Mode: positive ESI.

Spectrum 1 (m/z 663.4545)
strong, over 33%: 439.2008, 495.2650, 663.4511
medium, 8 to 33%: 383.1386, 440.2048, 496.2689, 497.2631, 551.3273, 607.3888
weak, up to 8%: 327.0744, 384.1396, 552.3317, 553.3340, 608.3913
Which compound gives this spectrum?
[M+H]+ of C42H63O4P, probably Tris(2,4-di-tert-butylphenyl)phosphate, CC(C)(C)c1ccc(OP(=O)(Oc2ccc(C(C)(C)C)cc2C(C)(C)C)Oc2ccc(C(C)(C)C)cc2C(C)(C)C)c(C(C)(C)C)c1. Likely class: Organic phosphoric acids and derivatives. (p = 0.82). RT 12.2 min.
Peak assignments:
495.2650: C30H40O4P+
551.3273: C34H48O4P+
607.3888: C38H56O4P+ loss of C4H8
663.4511: C42H64O4P+ (precursor)
Possible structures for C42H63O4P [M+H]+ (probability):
Tris(2,4-di-tert-butylphenyl)phosphate, CC(C)(C)c1ccc(OP(=O)(Oc2ccc(C(C)(C)C)cc2C(C)(C)C)Oc2ccc(C(C)(C)C)cc2C(C)(C)C)c(C(C)(C)C)c1: 0.82
other: 0.18

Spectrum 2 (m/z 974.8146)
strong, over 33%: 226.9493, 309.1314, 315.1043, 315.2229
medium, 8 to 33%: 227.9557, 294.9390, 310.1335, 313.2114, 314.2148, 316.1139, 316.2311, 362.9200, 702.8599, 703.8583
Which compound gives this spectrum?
Best ion formula, uncertain: C63H108NO6+. A better scan would help confirm this. Some main peaks are unassigned, so the spectrum may be mixed. RT 12.3 min.

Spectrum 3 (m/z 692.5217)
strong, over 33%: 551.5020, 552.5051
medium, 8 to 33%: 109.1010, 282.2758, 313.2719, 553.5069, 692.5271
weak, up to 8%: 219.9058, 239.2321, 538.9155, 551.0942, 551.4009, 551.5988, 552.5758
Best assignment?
Best ion formula, uncertain: C37H75NO8P+. A better scan would help confirm this. (p = 0.75). RT 7.5 min.
Peak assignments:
109.1010: C8H13+
551.5020: C35H67O4+
692.5271: C37H75NO8P+ (precursor)

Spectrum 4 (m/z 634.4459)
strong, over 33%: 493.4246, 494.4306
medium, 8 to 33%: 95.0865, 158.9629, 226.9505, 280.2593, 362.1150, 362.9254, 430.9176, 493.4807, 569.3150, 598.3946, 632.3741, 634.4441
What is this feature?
Likely formula C33H64NO8P ([M+H]+, ion C33H65NO8P+). RT 9.8 min.

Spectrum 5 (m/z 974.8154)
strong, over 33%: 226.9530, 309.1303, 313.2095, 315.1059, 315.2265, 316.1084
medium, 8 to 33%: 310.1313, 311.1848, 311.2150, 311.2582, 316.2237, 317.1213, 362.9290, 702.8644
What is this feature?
Best ion formula, uncertain: C63H108NO6+. RT 12.4 min.

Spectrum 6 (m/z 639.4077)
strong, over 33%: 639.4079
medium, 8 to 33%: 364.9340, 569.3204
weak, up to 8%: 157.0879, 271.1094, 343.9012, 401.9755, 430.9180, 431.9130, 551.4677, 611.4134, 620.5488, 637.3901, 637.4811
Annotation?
Best ion formula, uncertain: C33H60NaO10+. A better scan would help confirm this. RT 11.2 min.

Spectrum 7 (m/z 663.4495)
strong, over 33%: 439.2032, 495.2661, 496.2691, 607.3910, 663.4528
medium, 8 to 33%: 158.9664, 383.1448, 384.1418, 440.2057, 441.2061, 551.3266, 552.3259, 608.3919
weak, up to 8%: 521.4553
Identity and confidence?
[M+H]+ of C42H63O4P, probably Tris(2,4-di-tert-butylphenyl)phosphate, CC(C)(C)c1ccc(OP(=O)(Oc2ccc(C(C)(C)C)cc2C(C)(C)C)Oc2ccc(C(C)(C)C)cc2C(C)(C)C)c(C(C)(C)C)c1. Likely class: Organic phosphoric acids and derivatives. (p = 0.81). RT 11.7 min.
Peak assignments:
439.2032: C26H32O4P+
495.2661: C30H40O4P+
551.3266: C34H48O4P+
607.3910: C38H56O4P+ loss of C4H8
663.4528: C42H64O4P+ (precursor)
Possible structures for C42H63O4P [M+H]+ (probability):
Tris(2,4-di-tert-butylphenyl)phosphate, CC(C)(C)c1ccc(OP(=O)(Oc2ccc(C(C)(C)C)cc2C(C)(C)C)Oc2ccc(C(C)(C)C)cc2C(C)(C)C)c(C(C)(C)C)c1: 0.81
other: 0.19

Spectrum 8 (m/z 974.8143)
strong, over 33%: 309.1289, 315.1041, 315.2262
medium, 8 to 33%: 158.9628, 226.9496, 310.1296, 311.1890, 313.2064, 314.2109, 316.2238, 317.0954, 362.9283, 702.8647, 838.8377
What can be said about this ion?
Best ion formula, uncertain: C63H108NO6+. RT 12.3 min.

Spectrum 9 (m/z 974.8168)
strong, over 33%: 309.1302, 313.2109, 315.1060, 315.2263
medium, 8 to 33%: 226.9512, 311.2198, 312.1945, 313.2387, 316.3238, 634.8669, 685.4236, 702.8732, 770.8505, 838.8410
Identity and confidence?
Best ion formula, uncertain: C63H108NO6+. A better scan would help confirm this. RT 12.4 min.

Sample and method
Sample origin: Pseudomonas
Mass spectrometer: maXis
Preparation in this study: Bacterial cultures extracted with ethyl acetate or methanol; LC-MS on a maXis qTOF.
This injection: extract: methanol
Study: Pseudomonas Isolates HumanLung CF
